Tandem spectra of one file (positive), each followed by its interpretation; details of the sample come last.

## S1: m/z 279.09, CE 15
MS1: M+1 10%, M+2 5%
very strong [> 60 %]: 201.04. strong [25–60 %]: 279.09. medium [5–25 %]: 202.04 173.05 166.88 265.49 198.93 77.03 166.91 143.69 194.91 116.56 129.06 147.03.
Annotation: Composition C18H16OP+; not identified further. This scan alone may not settle the call. tR 7.3 min.

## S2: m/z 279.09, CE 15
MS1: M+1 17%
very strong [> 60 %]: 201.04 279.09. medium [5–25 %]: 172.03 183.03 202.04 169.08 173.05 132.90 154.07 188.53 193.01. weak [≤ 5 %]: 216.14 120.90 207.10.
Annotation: Composition C18H16OP+; not identified further. This scan alone may not settle the call. tR 7.2 min.

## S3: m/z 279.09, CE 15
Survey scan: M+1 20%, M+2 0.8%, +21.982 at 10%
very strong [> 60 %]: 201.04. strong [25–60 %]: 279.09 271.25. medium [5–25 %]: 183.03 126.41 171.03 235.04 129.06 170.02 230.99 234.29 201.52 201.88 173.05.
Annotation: Composition C18H16OP+; not identified further. This scan alone may not settle the call. tR 7.3 min.

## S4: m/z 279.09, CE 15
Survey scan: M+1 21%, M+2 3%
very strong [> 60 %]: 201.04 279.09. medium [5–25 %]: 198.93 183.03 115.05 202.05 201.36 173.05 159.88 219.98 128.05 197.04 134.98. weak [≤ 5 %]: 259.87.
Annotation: Composition C18H16OP+; not identified further. This scan alone may not settle the call. tR 7.4 min.

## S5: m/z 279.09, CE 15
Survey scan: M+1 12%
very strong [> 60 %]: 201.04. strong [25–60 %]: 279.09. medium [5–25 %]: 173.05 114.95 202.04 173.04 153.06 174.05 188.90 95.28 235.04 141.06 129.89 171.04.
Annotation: Composition C18H16OP+; not identified further. This scan alone may not settle the call. tR 8.1 min.

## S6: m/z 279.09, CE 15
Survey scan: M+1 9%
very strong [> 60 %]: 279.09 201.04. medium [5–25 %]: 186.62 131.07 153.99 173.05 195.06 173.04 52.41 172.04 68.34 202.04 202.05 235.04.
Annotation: Composition C18H16OP+; not identified further. This scan alone may not settle the call. tR 8.0 min.

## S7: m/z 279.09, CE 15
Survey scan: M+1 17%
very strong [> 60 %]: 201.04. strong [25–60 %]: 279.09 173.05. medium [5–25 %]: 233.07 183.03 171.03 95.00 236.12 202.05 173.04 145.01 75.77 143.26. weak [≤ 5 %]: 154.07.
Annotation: Composition C18H16OP+; not identified further. This scan alone may not settle the call. tR 7.2 min.

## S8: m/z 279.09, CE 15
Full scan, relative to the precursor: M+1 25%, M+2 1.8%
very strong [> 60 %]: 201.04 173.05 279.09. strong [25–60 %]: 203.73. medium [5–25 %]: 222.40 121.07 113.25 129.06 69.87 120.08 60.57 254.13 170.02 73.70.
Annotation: Composition C18H16OP+; not identified further. This scan alone may not settle the call. tR 7.4 min.

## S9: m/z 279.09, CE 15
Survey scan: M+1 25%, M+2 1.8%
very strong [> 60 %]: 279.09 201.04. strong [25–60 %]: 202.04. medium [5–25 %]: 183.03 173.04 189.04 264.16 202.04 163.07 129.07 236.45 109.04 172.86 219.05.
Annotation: Composition C18H16OP+; not identified further. This scan alone may not settle the call. tR 7.4 min.

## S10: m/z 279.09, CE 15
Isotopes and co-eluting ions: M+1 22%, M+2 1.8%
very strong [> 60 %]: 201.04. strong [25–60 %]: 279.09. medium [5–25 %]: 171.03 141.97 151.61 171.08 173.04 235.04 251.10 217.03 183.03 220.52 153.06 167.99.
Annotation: Composition C18H16OP+; not identified further. This scan alone may not settle the call. tR 8.0 min.

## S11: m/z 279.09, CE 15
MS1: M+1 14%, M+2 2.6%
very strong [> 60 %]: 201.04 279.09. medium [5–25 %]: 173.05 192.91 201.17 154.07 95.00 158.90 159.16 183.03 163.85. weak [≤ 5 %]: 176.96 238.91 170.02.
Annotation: Composition C18H16OP+; not identified further. This scan alone may not settle the call. tR 7.2 min.

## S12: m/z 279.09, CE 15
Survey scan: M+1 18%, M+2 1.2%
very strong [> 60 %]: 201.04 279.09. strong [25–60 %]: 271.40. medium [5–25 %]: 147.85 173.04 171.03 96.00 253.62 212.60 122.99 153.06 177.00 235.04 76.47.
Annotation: Composition C18H16OP+; not identified further. This scan alone may not settle the call. tR 7.4 min.

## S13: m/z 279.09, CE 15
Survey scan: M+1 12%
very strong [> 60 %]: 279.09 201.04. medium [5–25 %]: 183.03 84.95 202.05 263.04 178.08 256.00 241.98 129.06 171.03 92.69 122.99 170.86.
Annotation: Composition C18H16OP+; not identified further. This scan alone may not settle the call. tR 8.1 min.

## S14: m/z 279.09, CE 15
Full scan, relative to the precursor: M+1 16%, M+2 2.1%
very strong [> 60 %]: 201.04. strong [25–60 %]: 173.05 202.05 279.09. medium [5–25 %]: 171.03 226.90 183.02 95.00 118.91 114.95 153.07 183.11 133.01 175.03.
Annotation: Composition C18H16OP+; not identified further. This scan alone may not settle the call. tR 7.1 min.

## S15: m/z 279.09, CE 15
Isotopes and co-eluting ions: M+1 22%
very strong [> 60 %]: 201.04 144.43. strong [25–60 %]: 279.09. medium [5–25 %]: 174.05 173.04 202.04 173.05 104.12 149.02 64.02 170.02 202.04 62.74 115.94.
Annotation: Composition C18H16OP+; not identified further. This scan alone may not settle the call. tR 7.4 min.

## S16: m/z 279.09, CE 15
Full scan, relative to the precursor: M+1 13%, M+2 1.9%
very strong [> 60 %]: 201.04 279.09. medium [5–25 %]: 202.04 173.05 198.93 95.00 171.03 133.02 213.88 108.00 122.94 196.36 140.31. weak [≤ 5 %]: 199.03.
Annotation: Composition C18H16OP+; not identified further. This scan alone may not settle the call. tR 7.3 min.

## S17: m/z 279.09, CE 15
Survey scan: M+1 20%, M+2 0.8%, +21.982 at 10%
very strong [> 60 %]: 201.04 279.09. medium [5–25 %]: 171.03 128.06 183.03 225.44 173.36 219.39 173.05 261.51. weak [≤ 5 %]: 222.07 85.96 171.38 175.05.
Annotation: Composition C18H16OP+; not identified further. This scan alone may not settle the call. tR 7.3 min.

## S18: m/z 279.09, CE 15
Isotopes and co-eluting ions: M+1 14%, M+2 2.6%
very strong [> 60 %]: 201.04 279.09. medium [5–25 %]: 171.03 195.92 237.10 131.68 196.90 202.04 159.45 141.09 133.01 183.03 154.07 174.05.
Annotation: Composition C18H16OP+; not identified further. This scan alone may not settle the call. tR 7.2 min.

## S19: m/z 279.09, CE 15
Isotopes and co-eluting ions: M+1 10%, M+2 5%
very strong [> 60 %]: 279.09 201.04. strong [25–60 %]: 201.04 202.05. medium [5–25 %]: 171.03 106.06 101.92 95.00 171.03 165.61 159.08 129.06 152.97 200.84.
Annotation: Composition C18H16OP+; not identified further. This scan alone may not settle the call. tR 7.3 min.

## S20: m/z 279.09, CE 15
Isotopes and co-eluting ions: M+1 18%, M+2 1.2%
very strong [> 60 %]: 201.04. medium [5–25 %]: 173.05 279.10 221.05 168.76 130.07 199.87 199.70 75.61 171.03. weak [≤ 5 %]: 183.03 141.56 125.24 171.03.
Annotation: Composition C18H16OP+; not identified further. This scan alone may not settle the call. tR 7.4 min.

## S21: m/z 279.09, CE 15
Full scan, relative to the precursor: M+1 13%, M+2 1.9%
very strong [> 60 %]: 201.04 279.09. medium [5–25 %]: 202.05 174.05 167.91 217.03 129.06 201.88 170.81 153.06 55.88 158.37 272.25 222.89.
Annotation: Composition C18H16OP+; not identified further. This scan alone may not settle the call. tR 7.3 min.

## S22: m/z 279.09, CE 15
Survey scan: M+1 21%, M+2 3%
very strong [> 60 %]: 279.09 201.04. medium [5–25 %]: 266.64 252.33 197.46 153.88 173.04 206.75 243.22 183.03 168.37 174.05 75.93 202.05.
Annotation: Composition C18H16OP+; not identified further. This scan alone may not settle the call. tR 7.4 min.

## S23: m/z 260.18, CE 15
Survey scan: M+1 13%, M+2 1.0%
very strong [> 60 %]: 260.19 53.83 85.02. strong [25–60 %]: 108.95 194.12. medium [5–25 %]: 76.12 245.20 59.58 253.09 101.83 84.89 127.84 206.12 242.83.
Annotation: Ion formula probably C13H26NO4+. The call may need more than this one scan. tR 8.1 min.

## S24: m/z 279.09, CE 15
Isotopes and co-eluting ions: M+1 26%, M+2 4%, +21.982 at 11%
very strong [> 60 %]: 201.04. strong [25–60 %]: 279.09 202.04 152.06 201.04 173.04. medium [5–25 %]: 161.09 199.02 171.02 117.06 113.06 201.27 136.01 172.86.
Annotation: Composition C18H16OP+; not identified further. This scan alone may not settle the call. tR 7.3 min.

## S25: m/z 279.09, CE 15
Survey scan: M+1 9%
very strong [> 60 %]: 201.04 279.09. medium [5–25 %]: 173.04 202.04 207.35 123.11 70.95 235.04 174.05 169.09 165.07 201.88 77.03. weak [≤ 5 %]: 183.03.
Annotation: Composition C18H16OP+; not identified further. This scan alone may not settle the call. tR 8.0 min.

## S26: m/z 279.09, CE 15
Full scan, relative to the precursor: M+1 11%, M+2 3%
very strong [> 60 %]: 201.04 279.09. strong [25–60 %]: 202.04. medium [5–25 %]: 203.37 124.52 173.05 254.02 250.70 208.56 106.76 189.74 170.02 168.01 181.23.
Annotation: Composition C18H16OP+; not identified further. This scan alone may not settle the call. tR 7.2 min.

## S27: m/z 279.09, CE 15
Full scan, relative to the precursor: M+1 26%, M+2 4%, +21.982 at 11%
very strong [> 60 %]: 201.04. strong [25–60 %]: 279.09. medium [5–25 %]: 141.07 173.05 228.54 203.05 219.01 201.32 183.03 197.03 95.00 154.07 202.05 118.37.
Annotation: Composition C18H16OP+; not identified further. This scan alone may not settle the call. tR 7.3 min.

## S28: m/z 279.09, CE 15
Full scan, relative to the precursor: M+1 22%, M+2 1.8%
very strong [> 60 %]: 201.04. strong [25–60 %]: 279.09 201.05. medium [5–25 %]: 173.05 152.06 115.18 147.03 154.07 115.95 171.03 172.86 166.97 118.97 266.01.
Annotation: Composition C18H16OP+; not identified further. This scan alone may not settle the call. tR 8.0 min.

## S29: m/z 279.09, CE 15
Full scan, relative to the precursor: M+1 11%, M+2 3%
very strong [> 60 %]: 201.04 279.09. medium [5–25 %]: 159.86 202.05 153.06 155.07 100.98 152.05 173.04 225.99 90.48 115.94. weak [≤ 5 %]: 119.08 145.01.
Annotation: Composition C18H16OP+; not identified further. This scan alone may not settle the call. tR 7.2 min.

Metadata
Instrument: Waters SYNAPT G2-S
